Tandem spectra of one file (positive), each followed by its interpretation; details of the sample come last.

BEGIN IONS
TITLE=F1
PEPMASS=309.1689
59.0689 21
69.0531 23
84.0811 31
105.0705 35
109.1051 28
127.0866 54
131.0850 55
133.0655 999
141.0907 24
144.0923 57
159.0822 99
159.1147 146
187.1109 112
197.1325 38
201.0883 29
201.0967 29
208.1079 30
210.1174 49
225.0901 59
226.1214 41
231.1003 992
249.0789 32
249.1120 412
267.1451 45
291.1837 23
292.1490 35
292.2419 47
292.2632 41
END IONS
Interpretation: Likely formula C17H24O5 ([M+H]+, ion C17H25O5+). tR 1.2 min.
Annotated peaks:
  131.0850 = C10H11+
  133.0655 = C9H9O+
  187.1109 = C13H15O+
  225.0901 = C15H13O2+ (loss of C2H12O3)
  231.1003 = C14H15O3+ (loss of C3H10O2)
  249.1120 = C14H17O4+ (loss of C3H8O)

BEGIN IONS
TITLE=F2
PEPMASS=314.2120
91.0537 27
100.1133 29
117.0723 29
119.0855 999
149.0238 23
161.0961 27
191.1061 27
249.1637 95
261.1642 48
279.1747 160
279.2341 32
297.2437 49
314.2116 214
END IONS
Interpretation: Likely formula C20H24O2 ([M+NH4]+, ion C20H28NO2+). tR 1.3 min.
Annotated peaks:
  119.0855 = C9H11+
  249.1637 = C19H21+ (loss of CH7NO2)
  261.1642 = C20H21+ (loss of 2 H2O + NH3)
  279.1747 = C20H23O+ (loss of H2O + NH3)
  314.2116 = C20H28NO2+ precursor

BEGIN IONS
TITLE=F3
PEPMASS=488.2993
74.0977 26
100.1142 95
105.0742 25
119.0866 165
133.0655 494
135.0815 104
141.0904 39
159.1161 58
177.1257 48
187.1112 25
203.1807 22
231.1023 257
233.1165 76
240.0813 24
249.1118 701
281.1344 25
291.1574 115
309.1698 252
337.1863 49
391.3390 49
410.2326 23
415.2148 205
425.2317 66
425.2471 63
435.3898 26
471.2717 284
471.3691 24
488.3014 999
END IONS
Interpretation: Best ion formula, uncertain: C28H42NO6+. tR 1.3 min.
Annotated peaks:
  119.0866 = C9H11+
  133.0655 = C9H9O+
  135.0815 = C9H11O+
  141.0904 = C8H13O2+
  159.1161 = C12H15+
  231.1023 = C14H15O3+
  233.1165 = C14H17O3+
  249.1118 = C14H17O4+
  291.1574 = C17H23O4+
  309.1698 = C17H25O5+
  425.2317 = C26H33O5+ (loss of C2H9NO)
  471.2717 = C28H39O6+ (loss of NH3)
  488.3014 = C28H42NO6+ precursor

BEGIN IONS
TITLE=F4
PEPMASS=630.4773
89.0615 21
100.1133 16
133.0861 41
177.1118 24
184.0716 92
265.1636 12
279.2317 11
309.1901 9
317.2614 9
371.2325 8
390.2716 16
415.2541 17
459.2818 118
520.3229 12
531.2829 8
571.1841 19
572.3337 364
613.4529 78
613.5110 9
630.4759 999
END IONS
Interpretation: Likely formula C31H64O11 ([M+NH4]+, ion C31H68NO11+). tR 1.3 min.

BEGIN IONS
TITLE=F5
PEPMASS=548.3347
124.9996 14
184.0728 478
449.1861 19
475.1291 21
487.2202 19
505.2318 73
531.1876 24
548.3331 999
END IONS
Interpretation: Likely formula C27H50NO8P ([M+H]+, ion C27H51NO8P+). tR 1.3 min.
Annotated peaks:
  184.0728 = C5H15NO4P+
  548.3331 = C27H51NO8P+ precursor

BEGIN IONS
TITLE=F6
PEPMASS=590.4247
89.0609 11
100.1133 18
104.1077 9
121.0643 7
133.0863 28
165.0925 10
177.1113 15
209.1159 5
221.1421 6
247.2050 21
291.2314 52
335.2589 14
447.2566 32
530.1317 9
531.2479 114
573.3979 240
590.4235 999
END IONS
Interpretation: [M+NH4]+ of C31H56O9; a weak lead is CCCCCCCCCc1ccc(OCCOCCOCCOCCOCCOCCOCCOCCO)cc1 or something close to it. tR 1.3 min.
Structure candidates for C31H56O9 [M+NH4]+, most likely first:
  CCCCCCCCCc1ccc(OCCOCCOCCOCCOCCOCCOCCOCCO)cc1 (0.43)
  CCCCCCC(C)(C)c1ccc(OCCOCCOCCOCCOCCOCCOCCOCCO)cc1 (0.11)
  CCCCC(CCCC)c1ccc(OCCOCCOCCOCCOCCOCCOCCOCCO)cc1 (0.04)
  CCC(C)CCC(CC)c1ccc(OCCOCCOCCOCCOCCOCCOCCOCCO)cc1 (0.04)
  something else (0.38)
Annotated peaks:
  247.2050 = C17H27O+
  291.2314 = C19H31O2+
  447.2566 = C22H39O9+
  573.3979 = C31H57O9+ (loss of NH3)
  590.4235 = C31H60NO9+ precursor

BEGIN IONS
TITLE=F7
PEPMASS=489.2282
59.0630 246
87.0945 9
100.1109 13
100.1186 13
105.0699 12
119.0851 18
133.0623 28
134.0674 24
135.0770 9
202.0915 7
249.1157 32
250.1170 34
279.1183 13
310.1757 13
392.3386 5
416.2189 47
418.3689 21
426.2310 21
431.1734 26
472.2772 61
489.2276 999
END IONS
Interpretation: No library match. No formula scored well. Fragments with one fitting formula: 119.0851 C9H11+, 100.1109 C6H14N+. tR 1.3 min.

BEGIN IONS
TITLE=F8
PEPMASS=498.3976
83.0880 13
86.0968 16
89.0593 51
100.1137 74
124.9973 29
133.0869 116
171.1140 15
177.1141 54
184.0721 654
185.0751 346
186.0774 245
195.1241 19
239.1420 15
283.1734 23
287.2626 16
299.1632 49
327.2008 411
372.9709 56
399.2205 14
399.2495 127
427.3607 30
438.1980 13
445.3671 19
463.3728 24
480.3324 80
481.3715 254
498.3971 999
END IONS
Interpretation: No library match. No formula scored well. Precursor loses NH3 to 481.3715. Fragments with one fitting formula: 89.0593 C4H9O2+. tR 1.3 min.

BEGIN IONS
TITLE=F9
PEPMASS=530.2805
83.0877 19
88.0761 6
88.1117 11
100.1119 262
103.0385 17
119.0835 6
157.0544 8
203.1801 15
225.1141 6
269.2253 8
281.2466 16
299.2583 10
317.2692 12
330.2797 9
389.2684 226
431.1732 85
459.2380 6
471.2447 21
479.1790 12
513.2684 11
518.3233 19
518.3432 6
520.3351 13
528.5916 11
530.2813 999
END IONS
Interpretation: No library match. No formula scored well. Fragments with one fitting formula: 103.0385 C4H7O3+, 100.1119 C6H14N+. tR 1.4 min.

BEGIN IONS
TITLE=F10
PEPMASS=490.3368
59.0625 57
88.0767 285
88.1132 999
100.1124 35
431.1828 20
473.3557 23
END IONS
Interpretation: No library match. Formula candidates: C25H48NO8+ (61% of fragment height). Fragments with one fitting formula: 88.1132 C5H14N+, 88.0767 C4H10NO+. tR 1.4 min.

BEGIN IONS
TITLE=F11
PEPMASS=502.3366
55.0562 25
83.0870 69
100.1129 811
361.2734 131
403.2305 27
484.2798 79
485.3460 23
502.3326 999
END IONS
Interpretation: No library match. Formula candidates: C26H48NO8+ (59% of fragment height). Fragments with one fitting formula: 100.1129 C6H14N+. tR 1.4 min.

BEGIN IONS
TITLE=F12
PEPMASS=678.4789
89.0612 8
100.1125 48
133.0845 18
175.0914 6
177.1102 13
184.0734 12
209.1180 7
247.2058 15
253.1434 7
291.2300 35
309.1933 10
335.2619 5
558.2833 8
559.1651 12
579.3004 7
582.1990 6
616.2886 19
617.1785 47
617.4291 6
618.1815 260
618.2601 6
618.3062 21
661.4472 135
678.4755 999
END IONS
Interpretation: Composition C35H68NO11+; not identified further. tR 1.4 min.

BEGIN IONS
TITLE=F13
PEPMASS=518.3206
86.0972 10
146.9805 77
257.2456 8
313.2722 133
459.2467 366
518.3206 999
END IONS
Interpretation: Tentatively the lipid LPC 16:0 (C24H50NO7P, [M+Na]+). tR 1.4 min.
Annotated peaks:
  313.2722 = C19H37O3+
  459.2467 = C21H41NaO7P+ (loss of C3H9N)
  518.3206 = C24H50NNaO7P+ precursor

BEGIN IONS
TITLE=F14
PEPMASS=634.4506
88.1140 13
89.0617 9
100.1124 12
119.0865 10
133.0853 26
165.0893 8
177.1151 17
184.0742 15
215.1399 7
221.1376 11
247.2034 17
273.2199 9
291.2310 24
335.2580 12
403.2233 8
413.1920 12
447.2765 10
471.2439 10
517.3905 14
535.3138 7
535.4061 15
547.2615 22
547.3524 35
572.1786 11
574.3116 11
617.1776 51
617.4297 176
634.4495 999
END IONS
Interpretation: [M+NH4]+ of C33H60O10; best candidate, uncertain: Nonoxynol-9, CCCCCCCCCc1ccc(OCCOCCOCCOCCOCCOCCOCCOCCOCCO)cc1. tR 1.4 min.
Structure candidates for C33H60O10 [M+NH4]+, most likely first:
  Nonoxynol-9, CCCCCCCCCc1ccc(OCCOCCOCCOCCOCCOCCOCCOCCOCCO)cc1 (0.58)
  something else (0.42)
Annotated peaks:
  119.0865 = C9H11+
  133.0853 = C6H13O3+
  221.1376 = C10H21O5+
  273.2199 = C19H29O+
  291.2310 = C19H31O2+
  335.2580 = C21H35O3+
  517.3905 = C32H53O5+
  617.4297 = C33H61O10+ (loss of NH3)
  634.4495 = C33H64NO10+ precursor

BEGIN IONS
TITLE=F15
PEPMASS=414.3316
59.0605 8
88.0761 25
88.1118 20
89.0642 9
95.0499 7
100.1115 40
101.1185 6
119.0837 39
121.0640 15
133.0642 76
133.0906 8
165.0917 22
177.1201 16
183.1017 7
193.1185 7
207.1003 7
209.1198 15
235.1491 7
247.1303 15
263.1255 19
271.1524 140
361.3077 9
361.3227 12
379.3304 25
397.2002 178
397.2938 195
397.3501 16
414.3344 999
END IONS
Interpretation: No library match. No formula scored well. Fragments with one fitting formula: 100.1115 C6H14N+, 88.1118 C5H14N+, 88.0761 C4H10NO+. tR 1.5 min.

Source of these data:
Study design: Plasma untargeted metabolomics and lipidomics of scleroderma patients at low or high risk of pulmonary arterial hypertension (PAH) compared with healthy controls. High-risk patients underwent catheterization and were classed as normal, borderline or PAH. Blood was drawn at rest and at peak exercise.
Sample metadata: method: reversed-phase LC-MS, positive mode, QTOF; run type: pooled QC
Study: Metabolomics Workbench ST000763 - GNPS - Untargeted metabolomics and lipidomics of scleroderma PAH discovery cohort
